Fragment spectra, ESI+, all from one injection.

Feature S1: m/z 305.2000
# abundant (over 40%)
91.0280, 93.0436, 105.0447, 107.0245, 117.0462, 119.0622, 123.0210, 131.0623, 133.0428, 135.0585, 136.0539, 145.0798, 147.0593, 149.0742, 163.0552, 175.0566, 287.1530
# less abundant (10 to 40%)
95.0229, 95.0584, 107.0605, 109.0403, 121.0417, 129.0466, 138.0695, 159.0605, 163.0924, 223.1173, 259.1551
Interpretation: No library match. Formula: undetermined. By mass alone: 107.0605 C6H7N2+, 105.0447 C6H5N2+. Observed at 4.7 min.

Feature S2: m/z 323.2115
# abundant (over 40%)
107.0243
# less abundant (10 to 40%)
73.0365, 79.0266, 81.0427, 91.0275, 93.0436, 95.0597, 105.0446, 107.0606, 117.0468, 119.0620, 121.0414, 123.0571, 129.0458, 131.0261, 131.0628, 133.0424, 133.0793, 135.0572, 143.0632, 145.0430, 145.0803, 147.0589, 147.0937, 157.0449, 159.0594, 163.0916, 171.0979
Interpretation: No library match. Formula: undetermined. By mass alone: 107.0606 C6H7N2+, 105.0446 C6H5N2+, 95.0597 C5H7N2+. Observed at 4.7 min.

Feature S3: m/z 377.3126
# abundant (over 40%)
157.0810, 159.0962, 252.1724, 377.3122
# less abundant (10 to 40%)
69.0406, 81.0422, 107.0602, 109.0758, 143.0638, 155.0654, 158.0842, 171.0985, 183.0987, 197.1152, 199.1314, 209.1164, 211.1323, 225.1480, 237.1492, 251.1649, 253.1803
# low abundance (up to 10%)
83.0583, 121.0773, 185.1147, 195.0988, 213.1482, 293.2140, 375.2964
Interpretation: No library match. Formula: undetermined. By mass alone: 109.0758 C6H9N2+, 107.0602 C6H7N2+. Observed at 5.2 min.

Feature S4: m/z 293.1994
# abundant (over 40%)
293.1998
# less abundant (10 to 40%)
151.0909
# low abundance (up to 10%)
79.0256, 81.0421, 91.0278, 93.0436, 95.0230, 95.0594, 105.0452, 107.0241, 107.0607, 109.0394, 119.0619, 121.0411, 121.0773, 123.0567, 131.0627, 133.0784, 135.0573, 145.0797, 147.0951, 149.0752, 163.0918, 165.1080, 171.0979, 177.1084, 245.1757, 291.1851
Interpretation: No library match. Formula: undetermined. By mass alone: 107.0607 C6H7N2+. Observed at 4.7 min.

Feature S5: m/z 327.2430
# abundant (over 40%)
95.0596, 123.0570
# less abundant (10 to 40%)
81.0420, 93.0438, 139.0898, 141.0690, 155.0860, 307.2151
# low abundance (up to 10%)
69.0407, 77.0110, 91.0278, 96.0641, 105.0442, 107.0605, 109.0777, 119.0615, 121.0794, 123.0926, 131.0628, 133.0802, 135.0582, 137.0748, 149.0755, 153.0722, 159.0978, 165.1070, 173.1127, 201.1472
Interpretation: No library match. Formula: undetermined. By mass alone: 155.0860 C12H11+, 141.0690 C11H9+, 107.0605 C6H7N2+, 105.0442 C6H5N2+, 95.0596 C5H7N2+. Observed at 5.0 min.

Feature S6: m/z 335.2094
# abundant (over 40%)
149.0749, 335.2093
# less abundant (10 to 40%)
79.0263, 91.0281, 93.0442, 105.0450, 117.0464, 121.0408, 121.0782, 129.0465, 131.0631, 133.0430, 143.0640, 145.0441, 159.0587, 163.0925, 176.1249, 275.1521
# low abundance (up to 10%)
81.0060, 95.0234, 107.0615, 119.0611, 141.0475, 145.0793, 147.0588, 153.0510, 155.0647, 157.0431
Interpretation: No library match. Formula: undetermined. By mass alone: 105.0450 C6H5N2+, 95.0234 C4H3N2O+, 93.0442 C5H5N2+. Observed at 4.6 min.

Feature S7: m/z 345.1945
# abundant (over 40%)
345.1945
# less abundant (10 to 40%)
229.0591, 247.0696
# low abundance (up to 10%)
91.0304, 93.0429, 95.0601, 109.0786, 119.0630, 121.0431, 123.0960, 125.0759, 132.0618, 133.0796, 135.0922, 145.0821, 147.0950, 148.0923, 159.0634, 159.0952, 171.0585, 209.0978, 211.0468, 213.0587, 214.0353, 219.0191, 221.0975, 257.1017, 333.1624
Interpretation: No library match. Formula: undetermined. By mass alone: 135.0922 C8H11N2+, 95.0601 C5H7N2+. Observed at 5.0 min.

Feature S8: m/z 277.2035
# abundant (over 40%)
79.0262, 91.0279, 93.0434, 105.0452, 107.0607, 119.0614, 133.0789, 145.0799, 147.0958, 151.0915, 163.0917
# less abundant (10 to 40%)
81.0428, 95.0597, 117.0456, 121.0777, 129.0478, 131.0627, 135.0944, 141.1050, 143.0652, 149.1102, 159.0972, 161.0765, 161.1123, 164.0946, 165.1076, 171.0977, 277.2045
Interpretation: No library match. Formula: undetermined. By mass alone: 107.0607 C6H7N2+, 95.0597 C5H7N2+. Observed at 4.5 min.

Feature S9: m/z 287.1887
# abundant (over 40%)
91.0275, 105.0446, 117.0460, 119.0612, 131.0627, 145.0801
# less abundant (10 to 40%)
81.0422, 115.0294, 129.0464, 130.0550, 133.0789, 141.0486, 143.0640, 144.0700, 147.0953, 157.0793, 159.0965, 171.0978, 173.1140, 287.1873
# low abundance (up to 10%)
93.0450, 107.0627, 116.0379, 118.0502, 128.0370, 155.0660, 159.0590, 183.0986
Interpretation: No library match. Formula: undetermined. By mass alone: 93.0450 C5H5N2+. Observed at 5.2 min.

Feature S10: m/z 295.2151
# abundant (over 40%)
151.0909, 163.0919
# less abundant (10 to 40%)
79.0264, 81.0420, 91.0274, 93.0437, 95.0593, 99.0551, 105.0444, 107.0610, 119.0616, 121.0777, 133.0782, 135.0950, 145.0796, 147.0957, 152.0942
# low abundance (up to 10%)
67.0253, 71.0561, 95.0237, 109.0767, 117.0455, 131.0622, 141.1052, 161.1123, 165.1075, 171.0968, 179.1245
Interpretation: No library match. Formula: undetermined. By mass alone: 109.0767 C6H9N2+, 105.0444 C6H5N2+, 95.0237 C4H3N2O+. Observed at 4.5 min.

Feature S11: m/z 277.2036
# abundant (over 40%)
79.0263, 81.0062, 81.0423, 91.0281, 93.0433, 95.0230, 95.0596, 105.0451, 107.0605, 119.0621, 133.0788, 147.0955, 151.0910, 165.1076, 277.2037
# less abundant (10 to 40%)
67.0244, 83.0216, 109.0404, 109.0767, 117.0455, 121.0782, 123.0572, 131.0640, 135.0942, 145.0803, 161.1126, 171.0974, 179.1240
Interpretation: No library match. Formula: undetermined. By mass alone: 109.0767 C6H9N2+, 107.0605 C6H7N2+, 105.0451 C6H5N2+. Observed at 5.2 min.

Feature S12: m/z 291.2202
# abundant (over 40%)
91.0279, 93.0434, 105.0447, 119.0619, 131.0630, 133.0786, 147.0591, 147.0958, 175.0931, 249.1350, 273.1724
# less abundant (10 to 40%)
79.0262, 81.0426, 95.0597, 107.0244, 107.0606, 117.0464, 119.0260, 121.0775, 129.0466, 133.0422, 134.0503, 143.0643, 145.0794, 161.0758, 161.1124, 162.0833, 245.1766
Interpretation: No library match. Formula: undetermined. Mass differences fit C2H6O to 245.1766. Observed at 5.1 min.

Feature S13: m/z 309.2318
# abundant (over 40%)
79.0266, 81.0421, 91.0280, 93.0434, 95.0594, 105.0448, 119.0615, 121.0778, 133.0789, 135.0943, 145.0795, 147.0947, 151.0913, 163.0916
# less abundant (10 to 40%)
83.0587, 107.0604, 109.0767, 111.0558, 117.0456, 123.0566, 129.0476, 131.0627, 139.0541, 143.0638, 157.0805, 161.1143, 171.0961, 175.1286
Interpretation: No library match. Formula: undetermined. By mass alone: 109.0767 C6H9N2+, 107.0604 C6H7N2+, 105.0448 C6H5N2+. Observed at 5.1 min.

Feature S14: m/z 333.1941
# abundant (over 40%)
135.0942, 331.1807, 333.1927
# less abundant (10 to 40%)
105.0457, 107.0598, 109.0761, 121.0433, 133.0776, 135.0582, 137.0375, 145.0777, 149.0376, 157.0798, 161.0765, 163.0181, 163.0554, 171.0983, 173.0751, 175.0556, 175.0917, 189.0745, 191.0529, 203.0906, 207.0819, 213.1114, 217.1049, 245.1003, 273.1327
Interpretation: Best ion formula, uncertain: C17H25N4O3+. This scan alone may not settle the call. Some main peaks are unassigned, so the spectrum may be mixed. Observed at 5.0 min.

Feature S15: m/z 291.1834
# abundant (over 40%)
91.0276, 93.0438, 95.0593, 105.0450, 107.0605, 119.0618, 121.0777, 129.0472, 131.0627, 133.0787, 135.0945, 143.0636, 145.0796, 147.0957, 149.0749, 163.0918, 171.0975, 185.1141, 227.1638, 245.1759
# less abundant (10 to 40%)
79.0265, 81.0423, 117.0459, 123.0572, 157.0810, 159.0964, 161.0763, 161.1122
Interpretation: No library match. Formula: undetermined. By mass alone: 107.0605 C6H7N2+, 105.0450 C6H5N2+. Observed at 4.8 min.

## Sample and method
Organism: Cantharellus californicus
Mass spectrometer: impact HD
Study design: Wild mushroom fruiting bodies collected at a regional mushroom festival were profiled by untargeted LC-MS/MS to catalogue their metabolites. Samples are many different species with no treatment groups; blanks and QC runs are included.
This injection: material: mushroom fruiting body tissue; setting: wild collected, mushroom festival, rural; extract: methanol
Project: Mount Pisgah Mushrooms 2019 Samples
